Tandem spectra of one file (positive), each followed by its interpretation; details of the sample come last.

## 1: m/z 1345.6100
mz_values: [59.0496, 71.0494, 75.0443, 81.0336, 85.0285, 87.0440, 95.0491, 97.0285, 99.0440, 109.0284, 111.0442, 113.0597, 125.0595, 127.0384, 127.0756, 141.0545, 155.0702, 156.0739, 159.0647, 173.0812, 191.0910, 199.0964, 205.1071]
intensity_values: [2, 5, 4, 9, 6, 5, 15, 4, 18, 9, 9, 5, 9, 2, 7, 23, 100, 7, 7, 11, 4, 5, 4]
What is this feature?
Low-mass fragments fit 127.0756 C7H11O2+, 111.0442 C6H7O2+, 85.0285 C4H5O2+. Retention 316 s.

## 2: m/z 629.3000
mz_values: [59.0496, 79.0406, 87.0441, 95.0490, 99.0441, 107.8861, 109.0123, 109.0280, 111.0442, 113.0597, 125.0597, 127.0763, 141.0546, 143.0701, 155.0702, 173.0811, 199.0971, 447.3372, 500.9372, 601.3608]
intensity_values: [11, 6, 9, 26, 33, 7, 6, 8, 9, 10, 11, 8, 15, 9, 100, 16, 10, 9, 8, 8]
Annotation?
Ranked ion formulas (unconfirmed): C27H49O16+ 0.52. Top candidate: [M+H]+ of C27H48O16. If C27H49O16+: fragments: 199.0971 C10H15O4+, 173.0811 C8H13O4+, 155.0702 C8H11O3+, 143.0701 C7H11O3+, 141.0546 C7H9O3+, 127.0763 C7H11O2+, 125.0597 C7H9O2+, 113.0597 C6H9O2+, 111.0442 C6H7O2+, 109.0280 C6H5O2+, 109.0123 C2H5O5+, 99.0441 C5H7O2+, 95.0490 C6H7O+, 87.0441 C4H7O2+, 59.0496 C3H7O+. Retention 367 s.

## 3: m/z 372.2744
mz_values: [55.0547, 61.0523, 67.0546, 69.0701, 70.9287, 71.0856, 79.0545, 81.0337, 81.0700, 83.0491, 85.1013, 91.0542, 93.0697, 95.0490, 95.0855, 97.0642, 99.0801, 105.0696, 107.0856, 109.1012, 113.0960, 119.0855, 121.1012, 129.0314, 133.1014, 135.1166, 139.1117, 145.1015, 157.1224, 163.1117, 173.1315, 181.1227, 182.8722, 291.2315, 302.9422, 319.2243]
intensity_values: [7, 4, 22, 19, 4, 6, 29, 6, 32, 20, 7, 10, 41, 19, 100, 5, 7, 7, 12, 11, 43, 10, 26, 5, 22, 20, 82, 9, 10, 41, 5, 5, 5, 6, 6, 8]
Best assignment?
Likely formula C20H34O5 ([M+NH4]+, ion C20H38NO5+). Retention 318 s.
Fragment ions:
  55.0547: C4H7+
  67.0546: C5H7+
  69.0701: C5H9+
  71.0856: C5H11+
  79.0545: C6H7+
  81.0337: C5H5O+
  81.0700: C6H9+
  83.0491: C5H7O+
  85.1013: C6H13+
  91.0542: C7H7+
  93.0697: C7H9+
  95.0490: C6H7O+
  95.0855: C7H11+
  97.0642: C6H9O+
  99.0801: C6H11O+
  105.0696: C8H9+
  107.0856: C8H11+
  109.1012: C8H13+
  113.0960: C7H13O+
  119.0855: C9H11+
  121.1012: C9H13+
  133.1014: C10H13+
  135.1166: C10H15+
  139.1117: C9H15O+
  145.1015: C11H13+
  157.1224: C9H17O2+
  163.1117: C11H15O+
  173.1315: C13H17+
  181.1227: C11H17O2+
  291.2315: C19H31O2+ (loss of CH7NO3)

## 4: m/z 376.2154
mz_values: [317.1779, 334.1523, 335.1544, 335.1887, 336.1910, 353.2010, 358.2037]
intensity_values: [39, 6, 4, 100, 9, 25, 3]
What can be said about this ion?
Ranked ion formulas (unconfirmed): C20H31N3O2P+ 0.12. Retention 375 s.

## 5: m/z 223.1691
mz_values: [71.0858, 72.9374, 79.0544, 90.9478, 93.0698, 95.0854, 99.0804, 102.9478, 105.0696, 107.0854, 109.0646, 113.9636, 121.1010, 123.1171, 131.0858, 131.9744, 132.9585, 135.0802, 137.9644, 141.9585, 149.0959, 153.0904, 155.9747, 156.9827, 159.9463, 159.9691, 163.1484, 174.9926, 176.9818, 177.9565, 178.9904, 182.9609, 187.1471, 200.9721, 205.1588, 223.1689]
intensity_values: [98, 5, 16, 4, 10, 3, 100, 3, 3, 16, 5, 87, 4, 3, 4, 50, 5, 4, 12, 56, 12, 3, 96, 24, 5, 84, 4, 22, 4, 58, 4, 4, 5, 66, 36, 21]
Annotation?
The ion is C14H23O2+. Some main peaks are unassigned, so the spectrum may be mixed. Retention 323 s.

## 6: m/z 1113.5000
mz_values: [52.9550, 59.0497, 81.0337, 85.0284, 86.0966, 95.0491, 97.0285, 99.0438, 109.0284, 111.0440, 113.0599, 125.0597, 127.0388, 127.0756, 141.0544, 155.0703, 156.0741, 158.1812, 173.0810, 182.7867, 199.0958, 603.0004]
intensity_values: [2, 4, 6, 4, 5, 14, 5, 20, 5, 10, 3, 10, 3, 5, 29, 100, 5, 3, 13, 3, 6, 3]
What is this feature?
Low-mass fragments fit 127.0756 C7H11O2+, 86.0966 C5H12N+, 81.0337 C5H5O+. Retention 342 s.

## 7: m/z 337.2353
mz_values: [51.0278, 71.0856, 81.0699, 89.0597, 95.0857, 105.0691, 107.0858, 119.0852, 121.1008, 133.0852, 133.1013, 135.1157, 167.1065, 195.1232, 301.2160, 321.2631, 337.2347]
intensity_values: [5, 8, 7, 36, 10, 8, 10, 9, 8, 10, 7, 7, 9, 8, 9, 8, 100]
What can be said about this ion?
Losses from the precursor: 2 H2O to 301.2160. Low-mass fragments fit 133.1013 C10H13+, 121.1008 C9H13+, 119.0852 C9H11+, 107.0858 C8H11+, 105.0691 C8H9+, 95.0857 C7H11+, 89.0597 C4H9O2+, 81.0699 C6H9+, 71.0856 C5H11+. Possible markers: 89.0597 (polyethylene glycol unit). Ranked ion formulas (unconfirmed): C20H33O4+ 0.43. Retention 349 s.

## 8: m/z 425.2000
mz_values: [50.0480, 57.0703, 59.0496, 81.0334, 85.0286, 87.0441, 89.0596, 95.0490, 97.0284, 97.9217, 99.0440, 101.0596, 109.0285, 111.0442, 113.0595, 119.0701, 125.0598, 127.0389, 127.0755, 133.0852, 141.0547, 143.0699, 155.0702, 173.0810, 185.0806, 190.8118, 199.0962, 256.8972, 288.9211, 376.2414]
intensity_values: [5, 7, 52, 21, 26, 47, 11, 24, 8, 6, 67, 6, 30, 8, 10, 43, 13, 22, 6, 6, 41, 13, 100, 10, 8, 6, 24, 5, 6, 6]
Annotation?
Tentative composition C18H33O11+. Retention 363 s.
Fragment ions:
  57.0703: C4H9+
  59.0496: C3H7O+
  81.0334: C5H5O+
  85.0286: C4H5O2+
  87.0441: C4H7O2+
  89.0596: C4H9O2+
  95.0490: C6H7O+
  97.0284: C5H5O2+
  99.0440: C5H7O2+
  101.0596: C5H9O2+
  109.0285: C6H5O2+
  111.0442: C6H7O2+
  113.0595: C6H9O2+
  119.0701: C5H11O3+
  125.0598: C7H9O2+
  127.0389: C6H7O3+
  127.0755: C7H11O2+
  133.0852: C6H13O3+
  141.0547: C7H9O3+
  143.0699: C7H11O3+
  155.0702: C8H11O3+
  173.0810: C8H13O4+
  185.0806: C9H13O4+
  199.0962: C10H15O4+

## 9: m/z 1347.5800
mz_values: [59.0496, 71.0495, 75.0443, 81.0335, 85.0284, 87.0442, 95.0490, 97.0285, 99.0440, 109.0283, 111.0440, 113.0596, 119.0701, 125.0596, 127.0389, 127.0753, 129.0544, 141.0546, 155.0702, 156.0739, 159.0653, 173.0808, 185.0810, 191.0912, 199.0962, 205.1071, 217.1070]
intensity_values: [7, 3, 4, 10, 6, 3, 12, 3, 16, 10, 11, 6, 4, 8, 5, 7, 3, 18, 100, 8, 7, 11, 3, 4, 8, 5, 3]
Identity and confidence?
Low-mass fragments fit 85.0284 C4H5O2+, 59.0496 C3H7O+. Retention 315 s.

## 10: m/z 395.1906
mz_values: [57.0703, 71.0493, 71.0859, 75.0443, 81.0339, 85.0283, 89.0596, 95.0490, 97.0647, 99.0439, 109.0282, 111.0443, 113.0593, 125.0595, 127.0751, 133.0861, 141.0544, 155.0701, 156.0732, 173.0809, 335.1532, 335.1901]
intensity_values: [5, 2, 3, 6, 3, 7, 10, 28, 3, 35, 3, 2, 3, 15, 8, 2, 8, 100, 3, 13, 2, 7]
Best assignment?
Likely formula C17H30O10 ([M+H]+, ion C17H31O10+). Retention 376 s.
Structure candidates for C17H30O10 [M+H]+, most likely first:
  COCC1OC(OC2C3COC(O3)C(OC)C2OC)C(OC)C(OC)C1O (in silico): 0.10
  COCC1OC(OC2C3COC(O3)C(O)C2OC)C(OC)C(OC)C1OC (in silico): 0.03
  COCC1OC(OC2C=C(OC)C(O)OC2CO)C(OC)C(OC)C1OC: 0.03
  COCC1OC(OC2C3COC(O3)C(OC)C2OC)C(O)C(OC)C1OC (in silico): 0.03
  none of these: 0.81
Fragment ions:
  57.0703: C4H9+
  75.0443: C3H7O2+
  85.0283: C4H5O2+
  89.0596: C4H9O2+
  95.0490: C6H7O+
  99.0439: C5H7O2+
  125.0595: C7H9O2+
  127.0751: C7H11O2+
  141.0544: C7H9O3+
  155.0701: C8H11O3+
  173.0809: C8H13O4+

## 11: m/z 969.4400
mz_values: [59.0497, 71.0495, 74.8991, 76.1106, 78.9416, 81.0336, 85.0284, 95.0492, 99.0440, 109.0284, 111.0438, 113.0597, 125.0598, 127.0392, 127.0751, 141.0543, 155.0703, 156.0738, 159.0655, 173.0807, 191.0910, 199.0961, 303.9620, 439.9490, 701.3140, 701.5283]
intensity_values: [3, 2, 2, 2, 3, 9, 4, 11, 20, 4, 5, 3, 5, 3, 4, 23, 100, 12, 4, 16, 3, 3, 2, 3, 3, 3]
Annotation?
Low-mass fragments fit 125.0598 C7H9O2+, 81.0336 C5H5O+. Retention 324 s.

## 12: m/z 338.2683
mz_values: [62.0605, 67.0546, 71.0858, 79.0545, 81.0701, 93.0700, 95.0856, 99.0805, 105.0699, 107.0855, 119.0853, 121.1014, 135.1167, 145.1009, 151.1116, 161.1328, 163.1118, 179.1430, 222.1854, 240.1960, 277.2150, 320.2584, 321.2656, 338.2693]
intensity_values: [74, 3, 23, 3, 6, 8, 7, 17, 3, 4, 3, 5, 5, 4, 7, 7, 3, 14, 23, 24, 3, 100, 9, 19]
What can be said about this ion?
Probably NAE 18:3;O, C20H35NO3, as [M+H]+. Retention 337 s.
Fragment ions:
  62.0605: C2H8NO+
  71.0858: C5H11+
  81.0701: C6H9+
  93.0700: C7H9+
  95.0856: C7H11+
  99.0805: C6H11O+
  121.1014: C9H13+
  135.1167: C10H15+
  145.1009: C11H13+
  151.1116: C10H15O+
  161.1328: C12H17+
  179.1430: C12H19O+
  222.1854: C14H24NO+
  240.1960: C14H26NO2+ (loss of C6H10O)
  320.2584: C20H34NO2+ (loss of H2O)
  338.2693: C20H36NO3+ precursor

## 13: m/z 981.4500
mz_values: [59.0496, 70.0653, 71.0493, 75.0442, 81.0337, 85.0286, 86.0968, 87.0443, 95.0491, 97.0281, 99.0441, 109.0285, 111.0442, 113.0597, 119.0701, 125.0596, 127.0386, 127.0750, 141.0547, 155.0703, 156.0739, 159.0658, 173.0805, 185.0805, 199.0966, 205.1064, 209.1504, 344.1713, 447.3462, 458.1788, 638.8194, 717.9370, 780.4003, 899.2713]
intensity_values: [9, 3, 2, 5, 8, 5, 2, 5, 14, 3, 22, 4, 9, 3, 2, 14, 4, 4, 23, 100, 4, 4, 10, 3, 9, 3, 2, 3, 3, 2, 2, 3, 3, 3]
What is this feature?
Low-mass fragments fit 141.0547 C7H9O3+, 111.0442 C6H7O2+, 87.0443 C4H7O2+, 85.0286 C4H5O2+, 81.0337 C5H5O+, 59.0496 C3H7O+. Retention 335 s.

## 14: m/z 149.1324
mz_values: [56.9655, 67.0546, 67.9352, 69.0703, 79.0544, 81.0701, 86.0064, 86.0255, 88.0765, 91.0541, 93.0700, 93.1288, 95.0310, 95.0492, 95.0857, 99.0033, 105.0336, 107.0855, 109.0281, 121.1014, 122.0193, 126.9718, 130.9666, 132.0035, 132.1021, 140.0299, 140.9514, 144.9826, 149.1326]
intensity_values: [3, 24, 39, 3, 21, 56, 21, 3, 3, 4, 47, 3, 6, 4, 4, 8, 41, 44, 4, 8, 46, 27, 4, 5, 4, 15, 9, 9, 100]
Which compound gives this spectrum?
Tentative composition C11H17+. Retention 335 s.

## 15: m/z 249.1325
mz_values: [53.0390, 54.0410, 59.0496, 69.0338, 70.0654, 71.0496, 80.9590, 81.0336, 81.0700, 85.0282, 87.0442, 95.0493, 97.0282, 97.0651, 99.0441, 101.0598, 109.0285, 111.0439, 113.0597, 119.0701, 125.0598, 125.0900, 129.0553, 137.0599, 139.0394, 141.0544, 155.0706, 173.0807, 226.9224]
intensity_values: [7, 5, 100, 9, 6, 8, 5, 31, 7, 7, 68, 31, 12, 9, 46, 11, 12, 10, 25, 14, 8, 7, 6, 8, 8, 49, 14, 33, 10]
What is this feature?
Tentative composition C11H21O6+. Retention 322 s.
Fragment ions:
  53.0390: C4H5+
  59.0496: C3H7O+
  69.0338: C4H5O+
  71.0496: C4H7O+
  81.0336: C5H5O+
  81.0700: C6H9+
  85.0282: C4H5O2+
  87.0442: C4H7O2+
  95.0493: C6H7O+
  97.0282: C5H5O2+
  97.0651: C6H9O+
  99.0441: C5H7O2+
  101.0598: C5H9O2+
  109.0285: C6H5O2+
  111.0439: C6H7O2+
  113.0597: C6H9O2+
  119.0701: C5H11O3+
  125.0598: C7H9O2+
  129.0553: C6H9O3+
  137.0599: C8H9O2+
  155.0706: C8H11O3+ (loss of C3H10O3)
  173.0807: C8H13O4+ (loss of C3H8O2)

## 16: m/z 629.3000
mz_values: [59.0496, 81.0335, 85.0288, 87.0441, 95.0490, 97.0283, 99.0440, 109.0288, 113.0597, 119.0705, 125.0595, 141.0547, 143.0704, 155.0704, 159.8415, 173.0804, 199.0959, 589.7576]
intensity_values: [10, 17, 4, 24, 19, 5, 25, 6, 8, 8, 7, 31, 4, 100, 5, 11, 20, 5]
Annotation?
Tentative composition C27H49O16+. Another ion of the same compound would help confirm this. Retention 332 s.
Fragment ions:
  59.0496: C3H7O+
  81.0335: C5H5O+
  85.0288: C4H5O2+
  87.0441: C4H7O2+
  95.0490: C6H7O+
  97.0283: C5H5O2+
  99.0440: C5H7O2+
  109.0288: C6H5O2+
  113.0597: C6H9O2+
  119.0705: C5H11O3+
  125.0595: C7H9O2+
  141.0547: C7H9O3+
  143.0704: C7H11O3+
  155.0704: C8H11O3+
  173.0804: C8H13O4+
  199.0959: C10H15O4+

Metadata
Sample origin: Homo sapiens
MS platform: Q Exactive
Preparation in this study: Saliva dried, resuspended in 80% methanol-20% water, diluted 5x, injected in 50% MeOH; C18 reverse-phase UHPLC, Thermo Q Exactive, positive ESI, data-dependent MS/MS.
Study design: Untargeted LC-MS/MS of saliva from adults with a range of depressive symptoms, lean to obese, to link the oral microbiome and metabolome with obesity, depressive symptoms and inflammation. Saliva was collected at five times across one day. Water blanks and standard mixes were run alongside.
Extract: 80% methanol
Material: saliva
Time: waking
Study: SEED - Saliva Dataset
Accession: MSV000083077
